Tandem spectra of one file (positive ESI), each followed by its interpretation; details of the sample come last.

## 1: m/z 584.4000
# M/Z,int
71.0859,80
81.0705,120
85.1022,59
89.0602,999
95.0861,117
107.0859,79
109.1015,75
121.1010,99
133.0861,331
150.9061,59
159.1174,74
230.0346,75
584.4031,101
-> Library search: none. No confident formula. By mass alone: 109.1015 C8H13+, 107.0859 C8H11+, 95.0861 C7H11+, 89.0602 C4H9O2+, 81.0705 C6H9+, 71.0859 C5H11+. Commonly read as 89.0602 (polyethylene glycol unit), though other structures fit. Retention 523 s.

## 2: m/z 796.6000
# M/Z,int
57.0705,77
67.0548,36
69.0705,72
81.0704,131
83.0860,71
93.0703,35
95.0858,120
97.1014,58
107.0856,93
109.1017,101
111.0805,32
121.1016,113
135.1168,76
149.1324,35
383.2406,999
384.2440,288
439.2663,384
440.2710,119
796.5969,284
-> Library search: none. No confident formula. By mass alone: 109.1017 C8H13+, 107.0856 C8H11+, 97.1014 C7H13+, 95.0858 C7H11+, 83.0860 C6H11+, 81.0704 C6H9+, 69.0705 C5H9+, 57.0705 C4H9+. Retention 518 s.

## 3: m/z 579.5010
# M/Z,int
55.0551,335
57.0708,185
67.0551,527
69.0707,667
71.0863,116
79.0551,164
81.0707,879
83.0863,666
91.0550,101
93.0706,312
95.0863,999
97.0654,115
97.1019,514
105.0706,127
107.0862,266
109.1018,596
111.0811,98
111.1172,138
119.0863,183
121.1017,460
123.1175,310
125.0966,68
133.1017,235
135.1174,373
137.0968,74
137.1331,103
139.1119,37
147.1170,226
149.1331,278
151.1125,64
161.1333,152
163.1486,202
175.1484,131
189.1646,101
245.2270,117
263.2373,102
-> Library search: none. No confident formula. By mass alone: 151.1125 C10H15O+, 137.1331 C10H17+, 137.0968 C9H13O+, 125.0966 C8H13O+, 119.0863 C9H11+, 111.1172 C8H15+, 111.0811 C7H11O+, 109.1018 C8H13+, 107.0862 C8H11+, 105.0706 C8H9+, 97.1019 C7H13+, 97.0654 C6H9O+, 95.0863 C7H11+, 93.0706 C7H9+, 91.0550 C7H7+, 83.0863 C6H11+, 81.0707 C6H9+, 71.0863 C5H11+. Retention 524 s.

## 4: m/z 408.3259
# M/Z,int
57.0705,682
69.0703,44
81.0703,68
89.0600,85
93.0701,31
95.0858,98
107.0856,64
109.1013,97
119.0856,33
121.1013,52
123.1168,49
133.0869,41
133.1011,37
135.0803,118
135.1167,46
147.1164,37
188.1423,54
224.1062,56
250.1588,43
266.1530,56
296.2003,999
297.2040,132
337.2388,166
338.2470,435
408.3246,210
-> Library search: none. No confident formula. By mass alone: 109.1013 C8H13+, 107.0856 C8H11+, 95.0858 C7H11+, 89.0600 C4H9O2+, 81.0703 C6H9+, 57.0705 C4H9+. Retention 529 s.

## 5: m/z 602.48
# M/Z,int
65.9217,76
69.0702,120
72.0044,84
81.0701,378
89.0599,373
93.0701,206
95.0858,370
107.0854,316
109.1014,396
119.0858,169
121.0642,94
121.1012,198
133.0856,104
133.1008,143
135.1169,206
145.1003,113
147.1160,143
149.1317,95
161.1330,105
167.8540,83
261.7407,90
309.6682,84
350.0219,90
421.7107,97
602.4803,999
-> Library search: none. No confident formula. By mass alone: 119.0858 C9H11+, 109.1014 C8H13+, 107.0854 C8H11+, 95.0858 C7H11+, 93.0701 C7H9+, 89.0599 C4H9O2+, 81.0701 C6H9+, 69.0702 C5H9+. Commonly read as 89.0599 (polyethylene glycol unit), though other structures fit. Retention 525 s.

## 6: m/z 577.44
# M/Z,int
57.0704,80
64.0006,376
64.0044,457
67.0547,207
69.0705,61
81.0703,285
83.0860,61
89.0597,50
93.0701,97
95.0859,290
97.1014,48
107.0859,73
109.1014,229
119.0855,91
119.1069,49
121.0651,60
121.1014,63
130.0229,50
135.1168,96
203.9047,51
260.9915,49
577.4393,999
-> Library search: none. No confident formula. By mass alone: 121.0651 C8H9O+, 119.1069 C6H15O2+, 119.0855 C9H11+, 109.1014 C8H13+, 107.0859 C8H11+, 97.1014 C7H13+, 95.0859 C7H11+, 93.0701 C7H9+, 89.0597 C4H9O2+, 83.0860 C6H11+, 81.0703 C6H9+, 69.0705 C5H9+, 67.0547 C5H7+, 57.0704 C4H9+. Retention 526 s.

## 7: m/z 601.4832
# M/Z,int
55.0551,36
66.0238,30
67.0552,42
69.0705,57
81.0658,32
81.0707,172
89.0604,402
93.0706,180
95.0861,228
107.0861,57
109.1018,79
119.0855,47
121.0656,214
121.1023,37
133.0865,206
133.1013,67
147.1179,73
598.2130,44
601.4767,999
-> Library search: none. No confident formula. By mass alone: 121.0656 C8H9O+, 119.0855 C9H11+, 109.1018 C8H13+, 107.0861 C8H11+, 95.0861 C7H11+, 93.0706 C7H9+, 89.0604 C4H9O2+, 81.0707 C6H9+, 69.0705 C5H9+. Commonly read as 89.0604 (polyethylene glycol unit), though other structures fit. Retention 525 s.

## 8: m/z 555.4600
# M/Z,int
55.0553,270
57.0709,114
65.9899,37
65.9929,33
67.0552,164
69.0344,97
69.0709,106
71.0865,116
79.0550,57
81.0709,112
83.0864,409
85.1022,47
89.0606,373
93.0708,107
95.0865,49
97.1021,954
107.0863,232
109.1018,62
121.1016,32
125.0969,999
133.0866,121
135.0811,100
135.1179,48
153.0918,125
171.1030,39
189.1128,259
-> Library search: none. No confident formula. By mass alone: 153.0918 C9H13O2+, 135.0811 C9H11O+, 125.0969 C8H13O+, 109.1018 C8H13+, 107.0863 C8H11+, 79.0550 C6H7+. Retention 526 s.

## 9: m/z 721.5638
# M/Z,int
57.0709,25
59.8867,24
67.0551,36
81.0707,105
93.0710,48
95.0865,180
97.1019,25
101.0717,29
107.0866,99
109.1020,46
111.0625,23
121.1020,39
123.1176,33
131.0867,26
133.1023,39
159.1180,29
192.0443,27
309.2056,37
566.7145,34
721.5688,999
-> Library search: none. No confident formula. By mass alone: 109.1020 C8H13+, 101.0717 C4H9N2O+, 97.1019 C7H13+, 81.0707 C6H9+. Retention 527 s.

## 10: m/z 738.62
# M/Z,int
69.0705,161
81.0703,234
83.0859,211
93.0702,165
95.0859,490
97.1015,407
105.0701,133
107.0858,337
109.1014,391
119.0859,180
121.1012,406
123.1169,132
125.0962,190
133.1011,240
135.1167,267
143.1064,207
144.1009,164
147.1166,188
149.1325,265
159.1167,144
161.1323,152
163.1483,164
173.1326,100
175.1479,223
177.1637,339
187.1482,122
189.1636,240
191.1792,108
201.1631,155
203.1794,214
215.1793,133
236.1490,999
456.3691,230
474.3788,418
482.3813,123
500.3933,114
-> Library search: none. No confident formula. By mass alone: 125.0962 C8H13O+, 119.0859 C9H11+, 109.1014 C8H13+, 107.0858 C8H11+, 105.0701 C8H9+, 97.1015 C7H13+, 95.0859 C7H11+, 93.0702 C7H9+, 83.0859 C6H11+, 81.0703 C6H9+, 69.0705 C5H9+. Retention 518 s.

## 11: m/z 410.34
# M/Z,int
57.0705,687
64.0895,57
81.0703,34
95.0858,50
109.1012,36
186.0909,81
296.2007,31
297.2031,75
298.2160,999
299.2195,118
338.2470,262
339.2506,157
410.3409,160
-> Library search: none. No confident formula. By mass alone: 57.0705 C4H9+. Retention 529 s.

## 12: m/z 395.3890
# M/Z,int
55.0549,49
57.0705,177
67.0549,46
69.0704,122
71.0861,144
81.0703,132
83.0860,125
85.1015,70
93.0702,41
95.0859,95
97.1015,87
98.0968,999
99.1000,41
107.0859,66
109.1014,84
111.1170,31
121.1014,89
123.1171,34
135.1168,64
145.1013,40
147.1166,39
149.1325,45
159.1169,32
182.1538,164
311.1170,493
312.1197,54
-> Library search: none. No confident formula. By mass alone: 109.1014 C8H13+, 107.0859 C8H11+, 98.0968 C6H12N+, 97.1015 C7H13+, 95.0859 C7H11+, 85.1015 C6H13+, 83.0860 C6H11+, 81.0703 C6H9+, 71.0861 C5H11+, 69.0704 C5H9+, 57.0705 C4H9+. Retention 522 s.

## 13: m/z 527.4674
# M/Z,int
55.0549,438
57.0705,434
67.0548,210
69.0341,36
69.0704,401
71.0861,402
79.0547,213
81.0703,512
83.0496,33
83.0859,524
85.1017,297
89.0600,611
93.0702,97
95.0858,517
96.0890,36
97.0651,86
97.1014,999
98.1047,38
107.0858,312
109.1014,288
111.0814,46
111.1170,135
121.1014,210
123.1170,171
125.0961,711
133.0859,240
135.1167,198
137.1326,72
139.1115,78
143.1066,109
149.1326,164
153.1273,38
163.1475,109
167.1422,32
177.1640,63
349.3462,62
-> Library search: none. No confident formula. By mass alone: 137.1326 C10H17+, 125.0961 C8H13O+, 111.1170 C8H15+, 109.1014 C8H13+, 107.0858 C8H11+, 97.1014 C7H13+, 97.0651 C6H9O+, 95.0858 C7H11+, 93.0702 C7H9+, 89.0600 C4H9O2+, 85.1017 C6H13+, 83.0859 C6H11+, 81.0703 C6H9+, 79.0547 C6H7+, 71.0861 C5H11+, 69.0704 C5H9+, 67.0548 C5H7+, 57.0705 C4H9+, 55.0549 C4H7+. Commonly read as 89.0600 (polyethylene glycol unit), though other structures fit. Retention 530 s.

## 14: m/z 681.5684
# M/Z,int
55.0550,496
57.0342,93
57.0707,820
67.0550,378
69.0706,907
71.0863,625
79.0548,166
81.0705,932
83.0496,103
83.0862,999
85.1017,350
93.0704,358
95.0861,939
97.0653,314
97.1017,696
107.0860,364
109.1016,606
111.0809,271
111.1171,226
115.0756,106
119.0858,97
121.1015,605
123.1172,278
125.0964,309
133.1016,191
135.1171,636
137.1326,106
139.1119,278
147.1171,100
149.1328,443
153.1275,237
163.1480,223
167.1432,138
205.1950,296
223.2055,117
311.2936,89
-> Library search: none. No confident formula. By mass alone: 167.1432 C11H19O+, 153.1275 C10H17O+, 139.1119 C9H15O+, 137.1326 C10H17+, 125.0964 C8H13O+, 119.0858 C9H11+, 115.0756 C6H11O2+, 111.1171 C8H15+, 111.0809 C7H11O+, 109.1016 C8H13+, 107.0860 C8H11+, 97.1017 C7H13+, 97.0653 C6H9O+, 95.0861 C7H11+, 93.0704 C7H9+, 85.1017 C6H13+, 83.0862 C6H11+, 83.0496 C5H7O+, 81.0705 C6H9+, 79.0548 C6H7+, 71.0863 C5H11+, 69.0706 C5H9+, 67.0550 C5H7+, 57.0707 C4H9+, 57.0342 C3H5O+, 55.0550 C4H7+. Retention 527 s.

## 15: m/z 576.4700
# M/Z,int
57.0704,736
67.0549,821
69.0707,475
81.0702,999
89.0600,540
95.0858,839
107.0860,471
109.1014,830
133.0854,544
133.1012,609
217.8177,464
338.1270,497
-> Ion formula probably C36H63O5+. What was isolated is the M+1 isotope of that ion. (p = 0.72). Retention 521 s.

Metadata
Sample origin: Euphorbiaceae
Instrument: Q-Exactive Plus
Preparation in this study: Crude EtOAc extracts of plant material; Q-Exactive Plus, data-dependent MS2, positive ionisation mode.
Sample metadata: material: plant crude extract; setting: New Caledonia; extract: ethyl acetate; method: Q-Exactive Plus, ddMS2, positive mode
Dataset: New Caledonian Euphorbiaceae part1
Keywords: euphorbiaceae, new-caledonia
Repository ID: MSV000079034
